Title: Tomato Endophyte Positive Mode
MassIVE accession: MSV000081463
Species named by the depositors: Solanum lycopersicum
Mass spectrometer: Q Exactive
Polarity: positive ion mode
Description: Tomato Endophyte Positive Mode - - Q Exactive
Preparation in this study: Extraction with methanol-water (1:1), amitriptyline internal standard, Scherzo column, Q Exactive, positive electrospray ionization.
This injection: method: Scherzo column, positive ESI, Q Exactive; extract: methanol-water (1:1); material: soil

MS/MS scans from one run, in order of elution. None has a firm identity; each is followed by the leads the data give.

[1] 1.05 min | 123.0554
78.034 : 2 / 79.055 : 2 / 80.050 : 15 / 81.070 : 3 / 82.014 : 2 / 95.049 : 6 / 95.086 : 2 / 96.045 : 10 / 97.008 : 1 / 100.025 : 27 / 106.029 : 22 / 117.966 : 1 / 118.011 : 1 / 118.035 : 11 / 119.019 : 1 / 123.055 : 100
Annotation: The ion is C6H7N2O+. Confidence 1.00.
Peak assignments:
- 123.055 precursor
- 106.029 C6H4NO+
- 96.045 C5H6NO+
- 80.050 C5H6N+
- 78.034 C5H4N+

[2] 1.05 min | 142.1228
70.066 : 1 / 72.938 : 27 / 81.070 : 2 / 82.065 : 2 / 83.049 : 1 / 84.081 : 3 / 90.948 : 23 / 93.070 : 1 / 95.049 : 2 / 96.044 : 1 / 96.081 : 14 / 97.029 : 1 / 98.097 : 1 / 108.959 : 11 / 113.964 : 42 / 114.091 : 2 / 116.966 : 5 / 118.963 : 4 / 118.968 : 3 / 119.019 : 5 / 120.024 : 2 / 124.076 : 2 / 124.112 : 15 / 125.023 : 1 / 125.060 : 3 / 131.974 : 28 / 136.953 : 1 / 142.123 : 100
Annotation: Ion formula probably C8H16NO+.

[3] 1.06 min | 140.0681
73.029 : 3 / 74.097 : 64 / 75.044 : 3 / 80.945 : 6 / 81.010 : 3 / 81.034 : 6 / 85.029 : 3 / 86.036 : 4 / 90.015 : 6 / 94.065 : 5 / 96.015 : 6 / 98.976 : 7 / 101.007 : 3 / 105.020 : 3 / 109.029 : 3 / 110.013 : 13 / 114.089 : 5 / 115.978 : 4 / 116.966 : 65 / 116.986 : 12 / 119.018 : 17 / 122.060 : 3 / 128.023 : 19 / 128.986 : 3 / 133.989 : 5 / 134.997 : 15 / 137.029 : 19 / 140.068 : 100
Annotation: Reads as inorganic or metal-containing ion. A better scan would help confirm this. Confidence 0.76.

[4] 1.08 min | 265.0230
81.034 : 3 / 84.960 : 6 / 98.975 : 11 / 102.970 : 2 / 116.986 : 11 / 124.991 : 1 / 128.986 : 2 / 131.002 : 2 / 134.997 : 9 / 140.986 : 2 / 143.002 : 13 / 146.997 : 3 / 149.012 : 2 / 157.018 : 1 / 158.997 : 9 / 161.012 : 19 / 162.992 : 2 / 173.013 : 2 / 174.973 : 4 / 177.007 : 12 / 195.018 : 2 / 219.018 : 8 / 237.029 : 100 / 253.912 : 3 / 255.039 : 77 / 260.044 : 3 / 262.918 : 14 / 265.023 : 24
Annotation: Probably not a sample metabolite as such: calcium adduct ion, CaC7H13O8+. Confidence 0.94.

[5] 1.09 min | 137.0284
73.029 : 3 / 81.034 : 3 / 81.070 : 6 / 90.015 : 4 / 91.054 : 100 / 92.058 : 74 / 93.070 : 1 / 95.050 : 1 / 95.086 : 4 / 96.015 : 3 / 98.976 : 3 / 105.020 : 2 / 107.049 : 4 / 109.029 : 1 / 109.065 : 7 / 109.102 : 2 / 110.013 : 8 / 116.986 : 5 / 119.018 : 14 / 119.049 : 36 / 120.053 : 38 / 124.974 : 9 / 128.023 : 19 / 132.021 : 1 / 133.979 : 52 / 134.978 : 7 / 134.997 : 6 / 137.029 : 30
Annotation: Losses from the precursor: H2O to 119.018. By mass alone: 91.054 C7H7+.

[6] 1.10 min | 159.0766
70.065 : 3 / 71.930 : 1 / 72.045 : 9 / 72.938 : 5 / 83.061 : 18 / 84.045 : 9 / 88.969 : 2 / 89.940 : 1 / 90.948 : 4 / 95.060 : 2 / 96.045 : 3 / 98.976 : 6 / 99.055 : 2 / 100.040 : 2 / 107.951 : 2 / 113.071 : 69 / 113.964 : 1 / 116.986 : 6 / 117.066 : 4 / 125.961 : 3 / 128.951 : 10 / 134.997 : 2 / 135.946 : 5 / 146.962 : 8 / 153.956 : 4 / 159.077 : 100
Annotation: [M+H]+ of C6H10N2O3; best candidate, uncertain: 5-hydroxyectoine, CC1=NC(C(=O)O)C(O)CN1. Confidence 0.59.
Peak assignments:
- 159.077 precursor
- 117.066 C4H9N2O2+
- 113.071 C5H9N2O+
- 84.045 C4H6NO+
- 83.061 C4H7N2+
- 72.045 C3H6NO+
- 70.065 C4H8N+
Possible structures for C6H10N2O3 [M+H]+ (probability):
- 59% 5-hydroxyectoine, CC1=NC(C(=O)O)C(O)CN1
- 3% 7-oxo-1,4-diazepane-2-carboxylic acid, O=C1CCNCC(C(=O)O)N1
- 38% none of these

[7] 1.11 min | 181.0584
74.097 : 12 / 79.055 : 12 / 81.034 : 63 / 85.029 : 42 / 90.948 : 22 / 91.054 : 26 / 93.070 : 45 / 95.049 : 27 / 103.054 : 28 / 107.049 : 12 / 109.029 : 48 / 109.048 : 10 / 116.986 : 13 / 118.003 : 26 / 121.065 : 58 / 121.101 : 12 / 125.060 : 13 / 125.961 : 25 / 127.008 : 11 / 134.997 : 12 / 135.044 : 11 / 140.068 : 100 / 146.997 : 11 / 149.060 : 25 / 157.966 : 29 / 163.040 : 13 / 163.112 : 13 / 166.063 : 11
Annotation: The ion is C6H10N2NaO3+. This ion alone may not settle the call. Some main peaks are unassigned, so the spectrum may be mixed.

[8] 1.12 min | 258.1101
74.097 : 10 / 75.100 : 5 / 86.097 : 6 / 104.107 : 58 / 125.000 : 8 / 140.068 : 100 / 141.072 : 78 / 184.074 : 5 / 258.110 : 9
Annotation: The ion is C8H21NO6P+. Some main peaks are unassigned, so the spectrum may be mixed.

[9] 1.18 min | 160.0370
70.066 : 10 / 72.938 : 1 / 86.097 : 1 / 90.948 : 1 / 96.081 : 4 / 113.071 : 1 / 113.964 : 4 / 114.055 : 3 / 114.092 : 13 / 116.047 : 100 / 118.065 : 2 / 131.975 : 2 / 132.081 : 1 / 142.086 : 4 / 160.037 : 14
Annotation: Likely formula C7H7NO2 ([M+Na]+, ion C7H7NNaO2+). A better scan would help confirm this. Confidence 0.81.
Peak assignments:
- 160.037 precursor
- 116.047 C6H7NNa+

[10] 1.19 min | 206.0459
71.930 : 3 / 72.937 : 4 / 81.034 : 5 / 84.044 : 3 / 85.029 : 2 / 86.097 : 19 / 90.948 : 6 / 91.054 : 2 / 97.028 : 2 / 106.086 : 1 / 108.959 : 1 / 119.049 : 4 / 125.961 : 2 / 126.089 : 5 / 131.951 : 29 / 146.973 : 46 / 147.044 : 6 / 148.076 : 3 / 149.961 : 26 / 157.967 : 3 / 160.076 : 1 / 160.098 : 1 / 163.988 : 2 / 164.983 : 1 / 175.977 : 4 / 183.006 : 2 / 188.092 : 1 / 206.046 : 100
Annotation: [M+Na]+ of C5H13NO4S; best candidate, uncertain: choline sulfate, C[N+](C)(C)CCOS(=O)(=O)[O-]. A better scan would help confirm this. Confidence 0.57.
Peak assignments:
- 206.046 precursor
- 146.973 C2H4NaO4S+
- 126.089 C5H13NNaO+
- 97.028 C5H5O2+
- 86.097 C5H12N+
- 85.029 C4H5O2+
- 84.044 C4H6NO+
- 81.034 C5H5O+
Possible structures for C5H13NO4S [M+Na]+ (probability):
- 57% choline sulfate, C[N+](C)(C)CCOS(=O)(=O)[O-]
- 43% none of these

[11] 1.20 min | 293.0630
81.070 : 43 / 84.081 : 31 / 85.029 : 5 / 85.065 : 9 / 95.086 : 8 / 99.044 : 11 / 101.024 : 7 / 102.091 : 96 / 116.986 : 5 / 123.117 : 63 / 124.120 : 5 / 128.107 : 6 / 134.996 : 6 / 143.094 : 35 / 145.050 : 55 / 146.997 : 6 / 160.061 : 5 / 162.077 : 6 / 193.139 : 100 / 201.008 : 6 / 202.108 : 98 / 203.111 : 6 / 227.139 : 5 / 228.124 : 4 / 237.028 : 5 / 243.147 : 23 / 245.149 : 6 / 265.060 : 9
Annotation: By mass alone: 101.024 C4H5O3+, 99.044 C5H7O2+, 95.086 C7H11+, 85.065 C5H9O+, 84.081 C5H10N+, 81.070 C6H9+.

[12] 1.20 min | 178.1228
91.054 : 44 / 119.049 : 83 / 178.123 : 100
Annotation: The ion is C11H16NO+. Confidence 1.00.
Peak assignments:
- 178.123 precursor
- 119.049 C8H7O+
- 91.054 C7H7+
Possible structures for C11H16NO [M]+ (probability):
- 28% trimethyl(phenacyl)azanium, C[N+](C)(C)CC(=O)c1ccccc1
- 18% (2-formylphenyl)methyl-trimethylazanium, C[N+](C)(C)Cc1ccccc1C=O
- 13% [(E)-2-(4-hydroxyphenyl)ethenyl]-trimethylazanium, C[N+](C)(C)C=Cc1ccc(O)cc1
- 5% trimethyl-(4-methylbenzoyl)azanium, Cc1ccc(C(=O)[N+](C)(C)C)cc1
- 36% none of these

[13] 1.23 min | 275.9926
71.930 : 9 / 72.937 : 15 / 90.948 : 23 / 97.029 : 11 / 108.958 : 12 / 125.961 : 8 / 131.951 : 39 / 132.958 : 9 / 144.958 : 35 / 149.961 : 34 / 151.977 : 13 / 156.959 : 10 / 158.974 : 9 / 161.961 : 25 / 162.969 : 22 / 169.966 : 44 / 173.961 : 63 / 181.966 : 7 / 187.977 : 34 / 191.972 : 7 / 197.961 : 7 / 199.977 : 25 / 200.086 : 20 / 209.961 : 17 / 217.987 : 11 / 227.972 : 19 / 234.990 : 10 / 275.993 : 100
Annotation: Reads as inorganic or metal-containing ion. Confidence 0.80.

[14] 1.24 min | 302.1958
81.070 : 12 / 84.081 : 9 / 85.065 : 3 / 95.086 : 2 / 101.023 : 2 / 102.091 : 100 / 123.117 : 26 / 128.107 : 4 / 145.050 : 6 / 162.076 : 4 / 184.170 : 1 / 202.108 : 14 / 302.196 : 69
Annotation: Tentatively CC1(C)CC(OC(=O)CCC(=O)O)CC(C)(C)N1CCO or a related isomer (C15H27NO5, [M+H]+). Confidence 0.51.
Peak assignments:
- 302.196 precursor
- 202.108 C9H16NO4+
- 145.050 C6H9O4+
- 123.117 C9H15+
- 102.091 C5H12NO+
- 84.081 C5H10N+
- 81.070 C6H9+
Possible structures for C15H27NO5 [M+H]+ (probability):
- 30% CC1(C)CC(O)CC(C)(C)N1CCOC(=O)CCC(=O)O
- 30% CC1(C)CC(OC(=O)CCC(=O)O)CC(C)(C)N1CCO
- 40% none of these

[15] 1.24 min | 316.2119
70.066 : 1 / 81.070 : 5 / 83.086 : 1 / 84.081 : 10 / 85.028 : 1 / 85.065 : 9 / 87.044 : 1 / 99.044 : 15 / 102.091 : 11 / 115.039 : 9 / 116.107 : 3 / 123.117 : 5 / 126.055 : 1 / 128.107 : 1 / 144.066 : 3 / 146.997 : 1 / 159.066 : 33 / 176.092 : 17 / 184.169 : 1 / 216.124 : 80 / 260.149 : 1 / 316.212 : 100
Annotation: [M+H]+ of C16H29NO5; best candidate, uncertain: COC(=O)CCC(=O)OCCN1C(C)(C)CC(O)CC1(C)C. Confidence 0.66.
Peak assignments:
- 316.212 precursor
- 216.124 C10H18NO4+
- 176.092 C7H14NO4+
- 159.066 C7H11O4+
- 144.066 C6H10NO3+
- 123.117 C9H15+
- 115.039 C5H7O3+
- 102.091 C5H12NO+
- 99.044 C5H7O2+
- 85.065 C5H9O+
- 84.081 C5H10N+
- 81.070 C6H9+
Possible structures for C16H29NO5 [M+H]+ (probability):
- 66% COC(=O)CCC(=O)OCCN1C(C)(C)CC(O)CC1(C)C
- 6% C=C(CC(=O)OC)OOCCN1C(C)(C)CC(O)CC1(C)C
- 3% COC(=O)CCC(=O)OCCN1C(C)(C)CCC(O)C1(C)C
- 25% none of these

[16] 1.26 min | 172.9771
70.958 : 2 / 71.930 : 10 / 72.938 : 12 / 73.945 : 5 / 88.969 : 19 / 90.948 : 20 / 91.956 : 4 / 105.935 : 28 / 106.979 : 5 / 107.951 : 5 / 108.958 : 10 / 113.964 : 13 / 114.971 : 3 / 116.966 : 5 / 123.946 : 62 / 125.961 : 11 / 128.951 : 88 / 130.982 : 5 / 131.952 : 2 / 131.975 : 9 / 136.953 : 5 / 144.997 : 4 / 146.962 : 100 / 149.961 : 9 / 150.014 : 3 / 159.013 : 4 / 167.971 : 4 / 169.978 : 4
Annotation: Reads as inorganic or metal-containing ion. Confidence 0.80.

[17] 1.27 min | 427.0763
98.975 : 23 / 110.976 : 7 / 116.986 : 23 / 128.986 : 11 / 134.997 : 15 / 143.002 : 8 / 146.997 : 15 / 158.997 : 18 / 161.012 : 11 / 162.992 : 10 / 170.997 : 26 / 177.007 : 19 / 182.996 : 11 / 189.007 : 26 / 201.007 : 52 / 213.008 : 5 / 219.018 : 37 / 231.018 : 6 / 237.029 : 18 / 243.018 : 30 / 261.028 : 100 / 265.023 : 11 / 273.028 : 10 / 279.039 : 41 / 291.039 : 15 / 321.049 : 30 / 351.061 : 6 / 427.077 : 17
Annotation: Losses from the precursor: C6H10O5 to 265.023. Formula candidates: C11H25O13P2+ (96% of fragment height).

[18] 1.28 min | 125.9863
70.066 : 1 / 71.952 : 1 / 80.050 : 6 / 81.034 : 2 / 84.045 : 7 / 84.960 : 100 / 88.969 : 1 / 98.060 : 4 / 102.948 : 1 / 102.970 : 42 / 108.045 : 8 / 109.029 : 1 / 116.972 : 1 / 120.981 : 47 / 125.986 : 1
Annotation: Probably not a sample metabolite as such: calcium adduct ion, CaC3H4NO2+. Confidence 0.65.

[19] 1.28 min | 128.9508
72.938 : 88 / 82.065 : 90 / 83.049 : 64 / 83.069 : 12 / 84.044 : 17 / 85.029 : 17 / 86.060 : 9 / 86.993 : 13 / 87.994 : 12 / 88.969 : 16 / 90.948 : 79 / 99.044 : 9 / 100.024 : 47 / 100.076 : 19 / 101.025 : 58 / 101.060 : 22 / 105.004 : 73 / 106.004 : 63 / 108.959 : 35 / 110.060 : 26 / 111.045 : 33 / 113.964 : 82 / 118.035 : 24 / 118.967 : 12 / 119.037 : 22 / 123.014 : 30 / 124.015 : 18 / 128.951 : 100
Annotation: Reads as inorganic or metal-containing ion. A better scan would help confirm this. Confidence 0.78.
